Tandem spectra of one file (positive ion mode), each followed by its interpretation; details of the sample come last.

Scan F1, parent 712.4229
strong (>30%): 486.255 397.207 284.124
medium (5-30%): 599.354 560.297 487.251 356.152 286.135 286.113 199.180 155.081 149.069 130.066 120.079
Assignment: Fragments with one fitting formula: 130.066 C9H8N+. No formula scored well. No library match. Observed at 226 s.

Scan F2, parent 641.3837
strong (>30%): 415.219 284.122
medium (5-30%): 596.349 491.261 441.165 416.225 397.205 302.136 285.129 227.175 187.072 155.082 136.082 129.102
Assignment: No formula scored well. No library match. Observed at 231 s.

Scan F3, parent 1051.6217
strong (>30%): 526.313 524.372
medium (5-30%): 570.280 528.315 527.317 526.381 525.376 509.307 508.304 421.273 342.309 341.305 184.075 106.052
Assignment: Ion formula probably C48H97N2O18P2+. Much of the strong signal is not assigned to this ion. Observed at 444 s.

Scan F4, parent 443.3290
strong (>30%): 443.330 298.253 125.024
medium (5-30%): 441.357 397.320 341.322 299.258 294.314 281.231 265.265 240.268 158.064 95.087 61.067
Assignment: Ranked ion formulas (unconfirmed): C24H47N2O3S+ (score 0.59, explains 56%); C27H43N2O3+ (score 0.15, explains 50%). Top candidate: [M+H]+ of C24H46N2O3S. If C24H47N2O3S+: peaks explained: 341.322 C22H45S+, 298.253 C21H32N+, 294.314 C20H40N+, 281.231 C18H33S+, 265.265 C17H33N2+, 240.268 C16H34N+, 158.064 C7H12NOS+, 125.024 C6H5O3+. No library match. Observed at 564 s.

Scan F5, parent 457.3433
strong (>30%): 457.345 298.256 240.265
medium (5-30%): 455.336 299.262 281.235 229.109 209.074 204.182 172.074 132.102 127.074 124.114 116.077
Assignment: No formula scored well. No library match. Observed at 563 s.

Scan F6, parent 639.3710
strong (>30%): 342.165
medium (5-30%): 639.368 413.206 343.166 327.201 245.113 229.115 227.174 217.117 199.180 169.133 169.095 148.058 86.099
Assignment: Ion C30H51N6O9+, likely [M+H]+ of C30H50N6O9; structure open. Likely class: Polypeptides. This scan alone may not settle the call. (p = 0.85). Observed at 199 s.
Peaks: 639.368: precursor | 413.206: C20H31NO8+• | 342.165: C15H24N3O6+ | 229.115: C5H17N4O6+ | 217.117: C9H17N2O4+ | 199.180: C11H23N2O+ | 169.133: C9H17N2O+ | 169.095: C6H11N5O+•

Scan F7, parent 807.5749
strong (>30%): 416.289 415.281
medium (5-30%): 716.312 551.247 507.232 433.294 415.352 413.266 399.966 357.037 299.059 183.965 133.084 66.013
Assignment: Ion formula probably C48H80NaO8+. (p = 0.84). Observed at 380 s.
Peaks: 416.289: C24H41NaO4+• | 415.281: C24H40NaO4+ | 413.266: C24H38NaO4+

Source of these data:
Species: Mus musculus
MS platform: maXis
Study design: Metabolomes of organs from germ-free and specific pathogen free female mice were profiled to see how the microbiota shapes the chemistry of many body sites. Tissues were extracted with ethanol-water or methanol-water, with blanks and pooled mixes included.
Sample: sex: female; extract: ethanol-water (9:1); method: extraction ethanol-water (9:1); C18 positive ESI; genotype: specific pathogen free; health: healthy
Study: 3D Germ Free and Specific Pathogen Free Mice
Keywords: mouse
